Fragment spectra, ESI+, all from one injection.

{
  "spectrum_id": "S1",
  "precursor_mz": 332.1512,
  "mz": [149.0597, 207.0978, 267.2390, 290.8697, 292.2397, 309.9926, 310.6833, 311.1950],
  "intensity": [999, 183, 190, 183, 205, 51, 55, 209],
  "annotation": ["C9H9O2+", "", "", "", "", "", "", ""]
}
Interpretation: Best ion formula, uncertain: C18H22NO5+. This scan alone may not settle the call. Confidence 0.83. tR 137 s.
Ranked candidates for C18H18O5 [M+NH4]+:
Diethylene glycol dibenzoate, O=C(OCCOCCOC(=O)c1ccccc1)c1ccccc1: 29%
other: 71%

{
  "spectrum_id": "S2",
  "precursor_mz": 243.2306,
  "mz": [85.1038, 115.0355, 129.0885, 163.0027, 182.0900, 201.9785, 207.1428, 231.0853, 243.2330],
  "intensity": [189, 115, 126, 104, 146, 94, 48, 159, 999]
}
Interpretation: Best ion formula, uncertain: C15H31O2+. This scan alone may not settle the call. tR 180 s.

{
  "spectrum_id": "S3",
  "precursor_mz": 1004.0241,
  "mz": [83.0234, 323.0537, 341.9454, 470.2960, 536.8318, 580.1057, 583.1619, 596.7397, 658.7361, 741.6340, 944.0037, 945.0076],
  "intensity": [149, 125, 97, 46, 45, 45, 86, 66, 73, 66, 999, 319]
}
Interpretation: Mass differences fit C2H4O2 to 944.0037. Low-mass fragments fit 83.0234 C3H3N2O+. No formula scored well. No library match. tR 194 s.

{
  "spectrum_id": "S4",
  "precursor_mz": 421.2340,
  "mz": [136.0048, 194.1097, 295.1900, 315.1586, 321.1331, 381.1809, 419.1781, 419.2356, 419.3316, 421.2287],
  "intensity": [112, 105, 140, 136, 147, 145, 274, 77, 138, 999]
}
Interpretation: Composition C18H39NaO7P+; not identified further. This scan alone may not settle the call. tR 370 s.

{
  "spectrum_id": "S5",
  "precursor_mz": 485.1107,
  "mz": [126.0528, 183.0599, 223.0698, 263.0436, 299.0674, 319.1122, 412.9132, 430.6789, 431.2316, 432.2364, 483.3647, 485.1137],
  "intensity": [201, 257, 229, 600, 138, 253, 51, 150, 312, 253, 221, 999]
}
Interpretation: Best ion formula, uncertain: C23H21F3N2NaO3S+. This ion alone may not settle the call. Confidence 0.80. tR 425 s.

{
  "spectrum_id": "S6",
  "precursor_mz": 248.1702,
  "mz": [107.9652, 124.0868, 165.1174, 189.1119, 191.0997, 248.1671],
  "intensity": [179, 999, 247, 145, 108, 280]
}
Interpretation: Best ion formula, uncertain: C12H19N6+. The selected precursor is its M+1 isotope peak. Confidence 0.63. tR 486 s.

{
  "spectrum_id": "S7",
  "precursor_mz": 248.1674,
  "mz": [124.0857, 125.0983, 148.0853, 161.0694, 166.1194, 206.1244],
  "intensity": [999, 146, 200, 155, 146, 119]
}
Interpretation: Best ion formula, uncertain: C12H19N6+. The selected precursor is its M+1 isotope peak. Confidence 0.57. tR 497 s.

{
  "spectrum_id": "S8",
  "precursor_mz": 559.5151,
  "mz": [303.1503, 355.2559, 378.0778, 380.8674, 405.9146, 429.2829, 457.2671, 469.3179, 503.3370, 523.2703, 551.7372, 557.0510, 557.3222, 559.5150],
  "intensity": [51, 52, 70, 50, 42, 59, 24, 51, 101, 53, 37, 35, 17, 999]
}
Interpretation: Best ion formula, uncertain: C34H68N2NaO2+. This ion alone may not settle the call. tR 500 s.

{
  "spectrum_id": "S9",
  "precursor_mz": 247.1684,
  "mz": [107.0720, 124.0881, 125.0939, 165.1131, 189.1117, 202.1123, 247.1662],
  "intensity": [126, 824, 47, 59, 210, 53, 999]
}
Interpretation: Composition C12H19N6+; not identified further. tR 518 s.

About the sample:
Mass spectrometer: maXis
Sample metadata: run type: blank
Data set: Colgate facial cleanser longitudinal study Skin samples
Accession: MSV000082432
